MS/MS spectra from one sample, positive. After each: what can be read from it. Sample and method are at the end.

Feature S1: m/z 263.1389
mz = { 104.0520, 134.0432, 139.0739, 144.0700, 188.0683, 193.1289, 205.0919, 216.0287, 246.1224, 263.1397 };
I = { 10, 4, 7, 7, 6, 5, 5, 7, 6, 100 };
Ion formula probably C14H19N2O3+. This scan alone may not settle the call. RT = 109 s

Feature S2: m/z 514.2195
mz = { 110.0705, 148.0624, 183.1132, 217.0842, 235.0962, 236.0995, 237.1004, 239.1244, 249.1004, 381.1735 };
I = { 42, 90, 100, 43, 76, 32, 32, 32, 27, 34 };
Unassigned. RT = 115 s

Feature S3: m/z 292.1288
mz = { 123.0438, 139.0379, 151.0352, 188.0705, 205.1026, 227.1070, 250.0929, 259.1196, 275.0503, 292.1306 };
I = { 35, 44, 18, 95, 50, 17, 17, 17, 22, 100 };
ion = ["C7H7O2+", "C7H7O3+", "", "C11H10NO2+", "", "", "", "", "", "C14H18N3O4+ (precursor)"]
C14H18N3O4+; most likely C14H17N3O4 as [M+H]+. No structure assigned. (p = 0.81). RT = 117 s.
Chance of each structure for C14H17N3O4 [M+H]+: 0.28 NC(CO)C(=O)NC(Cc1c[nH]c2ccccc12)C(=O)O; 0.72 none of these

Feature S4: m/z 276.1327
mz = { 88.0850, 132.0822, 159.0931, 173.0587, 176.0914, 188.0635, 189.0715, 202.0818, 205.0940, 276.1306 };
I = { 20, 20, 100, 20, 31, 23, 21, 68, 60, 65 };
Not annotated. RT = 119 s

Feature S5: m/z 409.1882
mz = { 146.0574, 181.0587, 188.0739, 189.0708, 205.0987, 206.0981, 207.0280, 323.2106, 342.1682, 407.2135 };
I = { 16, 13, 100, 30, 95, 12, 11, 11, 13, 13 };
Ion formula probably C22H25N4O4+. This ion alone may not settle the call. RT = 78 s

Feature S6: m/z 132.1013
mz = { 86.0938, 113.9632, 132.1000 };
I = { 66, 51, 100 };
Ion formula probably C6H14NO2+. This scan alone may not settle the call. RT = 83 s

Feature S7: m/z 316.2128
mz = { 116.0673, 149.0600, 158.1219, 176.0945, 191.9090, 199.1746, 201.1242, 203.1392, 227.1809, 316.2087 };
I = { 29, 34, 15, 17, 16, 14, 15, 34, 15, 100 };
Ion formula probably C16H30NO5+. This scan alone may not settle the call. Much of the strong signal is not assigned to this ion. RT = 120 s

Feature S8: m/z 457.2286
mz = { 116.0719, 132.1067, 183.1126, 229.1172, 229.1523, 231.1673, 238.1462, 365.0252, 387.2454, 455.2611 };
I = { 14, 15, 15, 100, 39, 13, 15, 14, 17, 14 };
ion = ["", "", "C9H15N2O2+", "C10H17N2O4+", "", "", "", "", "", ""]
C20H33N4O8+; most likely C10H16N2O4 as [2M+H]+. No structure assigned. This ion alone may not settle the call. (p = 0.77). RT = 94 s

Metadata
Source: Homo sapiens
Instrument: maXis
Preparation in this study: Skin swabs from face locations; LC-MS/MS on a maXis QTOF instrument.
Run details: time: day 14, 0 hours after use; material: facial skin swab; treatment: Colgate facial cleanser
Data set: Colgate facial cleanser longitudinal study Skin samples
Tags: Facial cleanser, skin, temporal
Repository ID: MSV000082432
